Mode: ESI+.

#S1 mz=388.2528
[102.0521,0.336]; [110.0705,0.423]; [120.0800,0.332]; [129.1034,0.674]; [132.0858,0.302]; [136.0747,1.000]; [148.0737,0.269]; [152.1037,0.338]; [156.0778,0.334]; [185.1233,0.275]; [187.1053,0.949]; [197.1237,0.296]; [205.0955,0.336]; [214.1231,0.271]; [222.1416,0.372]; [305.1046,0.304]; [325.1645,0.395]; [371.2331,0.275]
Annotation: Ion formula probably C16H38NO9+. A better scan would help confirm this. Much of the strong signal is not assigned to this ion. Observed at 3.2 min.

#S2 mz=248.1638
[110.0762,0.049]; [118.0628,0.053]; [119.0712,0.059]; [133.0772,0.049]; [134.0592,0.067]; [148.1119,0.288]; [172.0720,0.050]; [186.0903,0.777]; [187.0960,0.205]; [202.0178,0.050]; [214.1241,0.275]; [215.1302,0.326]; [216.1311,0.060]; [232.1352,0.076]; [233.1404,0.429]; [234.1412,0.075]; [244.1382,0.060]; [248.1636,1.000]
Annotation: Likely formula C15H21NO2 ([M+H]+, ion C15H22NO2+). Observed at 3.0 min.
Possible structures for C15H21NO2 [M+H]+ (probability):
- 10% 7-ethyl-5-(1-hydroxypropyl)-3,3-dimethyl-1H-indol-2-one, CCc1cc(C(O)CC)cc2c1NC(=O)C2(C)C
- 10% CCc1cc(C(O)C(C)C)cc2c1NC(=O)C2C
- 8% 3,7-diethyl-5-(1-hydroxypropyl)-1,3-dihydroindol-2-one, CCc1cc(C(O)CC)cc2c1NC(=O)C2CC
- 72% something else

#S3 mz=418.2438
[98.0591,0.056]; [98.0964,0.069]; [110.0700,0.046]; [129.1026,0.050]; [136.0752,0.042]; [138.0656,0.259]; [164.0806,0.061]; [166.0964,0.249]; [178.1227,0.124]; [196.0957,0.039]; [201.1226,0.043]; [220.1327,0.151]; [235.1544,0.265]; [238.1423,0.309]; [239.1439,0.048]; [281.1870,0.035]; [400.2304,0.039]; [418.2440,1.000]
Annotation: Neutral losses: H2O to 400.2304. Likely formula C21H31N5O4 ([M+H]+, ion C21H32N5O4+). A better scan would help confirm this. Observed at 3.2 min.
Possible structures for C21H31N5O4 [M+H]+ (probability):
- 25% O=C1CC2(CCCC2)C(O)C(=O)N1CCCCN1CCN(c2ncc(O)cn2)CC1
- 75% something else

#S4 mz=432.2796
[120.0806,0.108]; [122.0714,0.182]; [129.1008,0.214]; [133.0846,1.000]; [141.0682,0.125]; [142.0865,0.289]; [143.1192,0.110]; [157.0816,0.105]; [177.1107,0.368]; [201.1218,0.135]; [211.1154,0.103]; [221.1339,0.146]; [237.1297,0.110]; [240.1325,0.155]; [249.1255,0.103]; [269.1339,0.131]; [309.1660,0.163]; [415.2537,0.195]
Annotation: Neutral losses: NH3 to 415.2537. Ion formula C18H42NO10+; adduct and structure open. A better scan would help confirm this. Observed at 3.4 min.

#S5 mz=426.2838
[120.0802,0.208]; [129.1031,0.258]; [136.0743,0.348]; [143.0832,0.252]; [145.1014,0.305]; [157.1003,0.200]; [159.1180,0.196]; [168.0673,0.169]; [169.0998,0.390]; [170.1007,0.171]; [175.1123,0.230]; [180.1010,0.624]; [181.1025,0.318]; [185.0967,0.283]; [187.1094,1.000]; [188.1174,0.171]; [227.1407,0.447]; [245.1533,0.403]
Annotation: Fragments with one fitting formula: 145.1014 C11H13+, 129.1031 C6H13N2O+, 120.0802 C8H10N+. Possible markers: 120.0802 (phenylalanine immonium). No formula scored well. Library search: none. Observed at 3.5 min.

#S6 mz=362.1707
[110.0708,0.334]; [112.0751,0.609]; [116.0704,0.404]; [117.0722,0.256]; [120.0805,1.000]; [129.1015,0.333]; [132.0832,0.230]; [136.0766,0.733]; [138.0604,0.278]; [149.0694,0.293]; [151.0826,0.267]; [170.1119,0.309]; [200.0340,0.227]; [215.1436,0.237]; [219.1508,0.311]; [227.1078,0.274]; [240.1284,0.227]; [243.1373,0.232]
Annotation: Fragments with one fitting formula: 136.0766 C8H10NO+, 120.0805 C8H10N+, 116.0704 C5H10NO2+. Possible markers: 136.0766 (tyrosine immonium), 120.0805 (phenylalanine immonium). No formula scored well. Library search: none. Observed at 3.1 min.

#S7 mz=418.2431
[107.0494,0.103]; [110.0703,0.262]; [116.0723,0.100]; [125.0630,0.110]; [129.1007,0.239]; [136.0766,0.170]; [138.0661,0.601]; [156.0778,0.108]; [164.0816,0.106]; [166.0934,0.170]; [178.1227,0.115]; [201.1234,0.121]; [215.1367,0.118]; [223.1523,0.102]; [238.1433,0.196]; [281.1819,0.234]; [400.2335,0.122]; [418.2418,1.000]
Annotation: Neutral losses: H2O to 400.2335. Tentatively O=C1CC2(CCCC2)C(O)C(=O)N1CCCCN1CCN(c2ncc(O)cn2)CC1 or a related isomer (C21H31N5O4, [M+H]+). Observed at 3.1 min.
Possible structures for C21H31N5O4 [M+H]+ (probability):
- 40% O=C1CC2(CCCC2)C(O)C(=O)N1CCCCN1CCN(c2ncc(O)cn2)CC1
- 60% something else

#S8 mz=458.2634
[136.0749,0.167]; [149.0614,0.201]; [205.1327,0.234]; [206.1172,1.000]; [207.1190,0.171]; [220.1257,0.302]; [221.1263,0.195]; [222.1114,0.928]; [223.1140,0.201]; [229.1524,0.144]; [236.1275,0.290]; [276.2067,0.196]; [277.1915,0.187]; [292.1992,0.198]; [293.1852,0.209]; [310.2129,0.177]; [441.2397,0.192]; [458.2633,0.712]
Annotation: Ion formula probably C25H36N3O5+. Observed at 3.4 min.

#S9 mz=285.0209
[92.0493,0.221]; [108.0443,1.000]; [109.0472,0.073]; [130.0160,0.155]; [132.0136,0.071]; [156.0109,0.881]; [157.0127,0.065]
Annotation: [M+H]+ of C10H9ClN4O2S, probably Sulfachloropyridazine, Nc1ccc(S(=O)(=O)Nc2ccc(Cl)nn2)cc1. Observed at 3.6 min.
Possible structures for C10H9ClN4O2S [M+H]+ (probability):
- 89% Sulfachloropyridazine, Nc1ccc(S(=O)(=O)Nc2ccc(Cl)nn2)cc1
- 4% Sulfaclozine, Nc1ccc(S(=O)(=O)Nc2cncc(Cl)n2)cc1
- 7% something else

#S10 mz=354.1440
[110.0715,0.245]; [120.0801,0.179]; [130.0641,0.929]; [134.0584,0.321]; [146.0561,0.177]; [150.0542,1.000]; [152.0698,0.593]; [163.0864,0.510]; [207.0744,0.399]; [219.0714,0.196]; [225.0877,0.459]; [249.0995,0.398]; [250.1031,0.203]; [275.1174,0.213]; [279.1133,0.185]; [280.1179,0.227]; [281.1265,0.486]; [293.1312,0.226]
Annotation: Neutral losses: C2H5NO2 to 279.1133. Likely formula C19H19N3O4 ([M+H]+, ion C19H20N3O4+). Observed at 3.2 min.
Possible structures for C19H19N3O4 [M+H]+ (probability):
- 46% Cc1ncc(CO)c(C2NC(C(=O)O)Cc3c2[nH]c2ccccc32)c1O
- 9% Cc1ncc(CO)c(C=NC(Cc2c[nH]c3ccccc23)C(=O)O)c1O
- 3% O=C(O)C1=CC(=CC=NC(Cc2c[nH]c3ccccc23)C(=O)O)CCN1
- 42% something else

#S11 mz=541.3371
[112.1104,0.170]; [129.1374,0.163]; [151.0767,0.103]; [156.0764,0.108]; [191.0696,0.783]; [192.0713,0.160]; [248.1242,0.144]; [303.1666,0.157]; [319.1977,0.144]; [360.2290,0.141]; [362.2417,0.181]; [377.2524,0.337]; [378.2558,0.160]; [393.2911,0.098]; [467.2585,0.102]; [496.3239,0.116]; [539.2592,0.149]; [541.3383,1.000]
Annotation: Fragments with one fitting formula: 129.1374 C7H17N2+. No formula scored well. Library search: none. Observed at 3.3 min.

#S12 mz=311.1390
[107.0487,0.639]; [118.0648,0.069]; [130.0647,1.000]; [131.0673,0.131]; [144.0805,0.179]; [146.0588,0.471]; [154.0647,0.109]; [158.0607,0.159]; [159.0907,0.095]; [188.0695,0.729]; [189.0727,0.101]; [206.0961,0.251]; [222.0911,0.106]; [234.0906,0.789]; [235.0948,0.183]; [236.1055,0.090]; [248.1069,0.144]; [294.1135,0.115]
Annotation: Neutral losses: NH3 to 294.1135. Tentatively O=C(O)C(Cc1c[nH]c2ccccc12)NCc1ccc(O)cc1 or a related isomer (C18H18N2O3, [M+H]+). Observed at 3.5 min.
Possible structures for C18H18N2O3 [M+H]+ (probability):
- 28% O=C(O)C(Cc1c[nH]c2ccccc12)NCc1ccc(O)cc1
- 4% O=C(O)C(Cc1c[nH]c2ccccc12)NCc1ccccc1O
- 68% something else

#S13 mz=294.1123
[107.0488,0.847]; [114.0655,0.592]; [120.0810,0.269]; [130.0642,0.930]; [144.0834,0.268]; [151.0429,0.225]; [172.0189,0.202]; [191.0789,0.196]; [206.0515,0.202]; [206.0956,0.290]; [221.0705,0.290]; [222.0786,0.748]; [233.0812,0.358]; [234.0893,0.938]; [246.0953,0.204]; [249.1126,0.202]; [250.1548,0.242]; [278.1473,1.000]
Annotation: Neutral losses: C2H4O2 to 234.0893. Ion formula probably C18H16NO3+. Much of the strong signal is not assigned to this ion. Observed at 3.5 min.

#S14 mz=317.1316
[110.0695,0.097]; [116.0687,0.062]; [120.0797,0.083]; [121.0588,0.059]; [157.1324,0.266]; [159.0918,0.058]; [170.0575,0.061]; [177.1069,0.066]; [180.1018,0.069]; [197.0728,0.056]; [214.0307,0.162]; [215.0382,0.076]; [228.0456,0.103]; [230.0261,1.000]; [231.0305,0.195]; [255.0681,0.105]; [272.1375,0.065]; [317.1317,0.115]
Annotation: Ion formula probably C17H21N2O2S+. Observed at 3.4 min.

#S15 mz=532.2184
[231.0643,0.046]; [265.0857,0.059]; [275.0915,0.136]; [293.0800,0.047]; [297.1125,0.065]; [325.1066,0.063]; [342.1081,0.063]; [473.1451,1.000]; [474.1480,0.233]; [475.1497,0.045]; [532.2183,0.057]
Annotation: Neutral losses: C3H9N to 473.1451. Ranked ion formulas (unconfirmed): C27H34NO10+ (100% of fragment height). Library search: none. Observed at 3.3 min.

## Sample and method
Organisms in the study include: Homo sapiens, Rattus norvegicus
MS platform: maXis
Preparation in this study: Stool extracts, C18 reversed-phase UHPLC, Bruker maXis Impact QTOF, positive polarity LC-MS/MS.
Material: stool
Method: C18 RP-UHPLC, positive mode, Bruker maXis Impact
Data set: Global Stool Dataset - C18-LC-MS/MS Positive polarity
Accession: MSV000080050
